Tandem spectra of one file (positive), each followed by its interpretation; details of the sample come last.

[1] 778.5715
392.3314 = 999 C28H42N+; 387.3395 = 285; 760.6579 = 172; 420.3860 = 105; 734.6447 = 55; 654.6628 = 41; 653.6659 = 39; 637.6594 = 32; 735.6348 = 25; 359.3073 = 22; 184.1629 = 17; 294.3522 = 17; 510.4390 = 13
ID: Composition C45H81NO7P+; not identified further. A better scan would help confirm this. Retention 22.5 min.

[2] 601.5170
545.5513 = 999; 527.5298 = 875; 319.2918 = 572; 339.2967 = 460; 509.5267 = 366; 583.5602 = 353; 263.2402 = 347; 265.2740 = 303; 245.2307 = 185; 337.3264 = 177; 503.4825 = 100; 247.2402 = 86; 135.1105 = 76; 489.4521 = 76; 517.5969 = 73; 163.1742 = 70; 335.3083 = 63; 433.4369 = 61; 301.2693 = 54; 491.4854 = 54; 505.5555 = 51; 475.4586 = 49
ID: Tentative composition C39H69O4+. Retention 22.5 min.

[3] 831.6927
184.0730 = 999 C5H15NO4P+; 124.9996 = 49 C2H6O4P+; 185.0768 = 19; 98.9837 = 12
ID: C47H96N2O7P+; most likely C47H95N2O7P as [M+H]+. No structure assigned. Retention 22.6 min.

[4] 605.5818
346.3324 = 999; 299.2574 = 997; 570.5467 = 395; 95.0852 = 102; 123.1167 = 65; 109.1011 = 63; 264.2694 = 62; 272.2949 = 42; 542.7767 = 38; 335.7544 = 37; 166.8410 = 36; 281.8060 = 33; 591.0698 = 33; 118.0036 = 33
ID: Likely inorganic or metal-containing ion. A better scan would help confirm this. Retention 22.7 min.

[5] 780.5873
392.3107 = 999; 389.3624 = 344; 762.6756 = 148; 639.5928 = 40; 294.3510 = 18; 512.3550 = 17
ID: Tentative composition C45H83NO7P+. Retention 22.8 min.

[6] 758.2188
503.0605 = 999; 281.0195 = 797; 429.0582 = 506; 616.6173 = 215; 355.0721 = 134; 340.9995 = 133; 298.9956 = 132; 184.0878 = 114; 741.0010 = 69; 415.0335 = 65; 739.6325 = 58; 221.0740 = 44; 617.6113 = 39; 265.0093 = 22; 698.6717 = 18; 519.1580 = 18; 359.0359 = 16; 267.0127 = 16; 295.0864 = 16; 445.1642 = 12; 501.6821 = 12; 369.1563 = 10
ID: Likely siloxane background ion. A better scan would help confirm this. Retention 22.8 min.

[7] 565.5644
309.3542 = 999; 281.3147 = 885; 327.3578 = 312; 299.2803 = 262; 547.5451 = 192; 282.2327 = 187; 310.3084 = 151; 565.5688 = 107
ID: Composition C36H73N2O2+; not identified further. A better scan would help confirm this. Retention 22.9 min.

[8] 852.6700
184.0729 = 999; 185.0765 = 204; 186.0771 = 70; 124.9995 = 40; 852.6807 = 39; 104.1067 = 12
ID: Probably PC O-42:5, C50H92NO7P, as [M+H]+. The selected precursor is its M+2 isotope peak. Retention 23.0 min.

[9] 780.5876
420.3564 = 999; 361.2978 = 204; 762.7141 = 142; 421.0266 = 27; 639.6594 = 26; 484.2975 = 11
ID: Tentative composition C45H83NO7P+. A better scan would help confirm this. Retention 23.1 min.

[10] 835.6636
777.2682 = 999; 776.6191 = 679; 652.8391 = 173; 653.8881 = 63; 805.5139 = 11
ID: Composition C47H93N2NaO6P+; not identified further. A better scan would help confirm this. Some main peaks are unassigned, so the spectrum may be mixed. Retention 23.2 min.

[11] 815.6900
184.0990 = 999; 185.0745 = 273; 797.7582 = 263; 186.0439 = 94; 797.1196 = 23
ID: Tentatively the lipid SM 42:2;O2 (C47H93N2O6P, [M+H]+). The selected precursor is its M+2 isotope peak. Retention 23.2 min.

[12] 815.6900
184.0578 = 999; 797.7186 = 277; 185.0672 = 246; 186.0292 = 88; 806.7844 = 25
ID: Tentative composition C47H94N2O6P+. The selected precursor is its M+2 isotope peak. Retention 23.4 min.

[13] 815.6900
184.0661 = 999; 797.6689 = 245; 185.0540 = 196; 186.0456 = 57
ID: Tentative composition C47H94N2O6P+. The selected precursor is its M+2 isotope peak. Retention 23.5 min.

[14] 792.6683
264.2678 = 999 C18H34N+; 252.2683 = 120 C17H34N+; 282.2785 = 114 C18H36NO+; 614.6221 = 48 C42H80NO+; 612.6071 = 29; 630.6174 = 29; 667.6188 = 19; 265.2718 = 18; 600.6065 = 14; 266.2835 = 13
ID: Probably HexCer 42:2;O2, C48H91NO8, as [M+H-H2O]+. Retention 23.5 min.

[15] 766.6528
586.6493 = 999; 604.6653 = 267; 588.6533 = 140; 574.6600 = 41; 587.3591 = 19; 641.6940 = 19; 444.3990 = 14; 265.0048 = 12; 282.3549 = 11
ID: Composition C46H88NO7+; not identified further. A better scan would help confirm this. Retention 23.6 min.

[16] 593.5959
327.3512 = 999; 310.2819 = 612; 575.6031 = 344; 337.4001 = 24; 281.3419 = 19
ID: Tentative composition C38H77N2O2+. A better scan would help confirm this. Retention 24.0 min.

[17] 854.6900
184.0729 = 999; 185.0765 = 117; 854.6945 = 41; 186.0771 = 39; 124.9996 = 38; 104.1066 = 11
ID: Probably PC O-42:4, C50H94NO7P, as [M+H]+. The selected precursor is its M+2 isotope peak. Retention 24.0 min.

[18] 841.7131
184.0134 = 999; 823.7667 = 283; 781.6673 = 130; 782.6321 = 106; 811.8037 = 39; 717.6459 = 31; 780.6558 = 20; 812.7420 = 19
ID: Probably SM 44:2;O2, C49H97N2O6P, as [M+H]+. A better scan would help confirm this. Retention 24.2 min.

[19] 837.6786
654.6148 = 999; 778.6062 = 430 C44H86NNaO6P+ loss of C3H9N; 146.9815 = 102 C2H5NaO4P+; 837.6830 = 69 C47H95N2NaO6P+ precursor; 632.6337 = 24; 614.6224 = 24; 655.6330 = 12
ID: Probably SM 42:1;O2, C47H95N2O6P, as [M+Na]+. Retention 24.4 min.

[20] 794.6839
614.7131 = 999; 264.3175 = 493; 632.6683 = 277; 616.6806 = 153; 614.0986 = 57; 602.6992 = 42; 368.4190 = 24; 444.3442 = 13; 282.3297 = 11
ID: Composition C48H92NO7+; not identified further. A better scan would help confirm this. Some main peaks are unassigned, so the spectrum may be mixed. Retention 24.5 min.

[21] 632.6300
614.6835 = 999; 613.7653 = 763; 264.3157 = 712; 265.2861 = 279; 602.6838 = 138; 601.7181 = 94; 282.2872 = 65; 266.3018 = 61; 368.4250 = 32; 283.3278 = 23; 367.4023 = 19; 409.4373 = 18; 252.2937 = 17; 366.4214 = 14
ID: Composition C42H82NO2+; not identified further. A better scan would help confirm this. Some main peaks are unassigned, so the spectrum may be mixed. Retention 24.5 min.

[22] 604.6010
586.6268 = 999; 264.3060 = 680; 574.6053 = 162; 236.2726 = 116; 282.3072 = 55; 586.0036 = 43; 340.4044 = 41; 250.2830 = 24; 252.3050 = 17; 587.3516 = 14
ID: Tentative composition C40H78NO2+. A better scan would help confirm this. Some main peaks are unassigned, so the spectrum may be mixed. Retention 24.5 min.

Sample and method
Species: Homo sapiens
MS platform: LTQ Velos ETD
Study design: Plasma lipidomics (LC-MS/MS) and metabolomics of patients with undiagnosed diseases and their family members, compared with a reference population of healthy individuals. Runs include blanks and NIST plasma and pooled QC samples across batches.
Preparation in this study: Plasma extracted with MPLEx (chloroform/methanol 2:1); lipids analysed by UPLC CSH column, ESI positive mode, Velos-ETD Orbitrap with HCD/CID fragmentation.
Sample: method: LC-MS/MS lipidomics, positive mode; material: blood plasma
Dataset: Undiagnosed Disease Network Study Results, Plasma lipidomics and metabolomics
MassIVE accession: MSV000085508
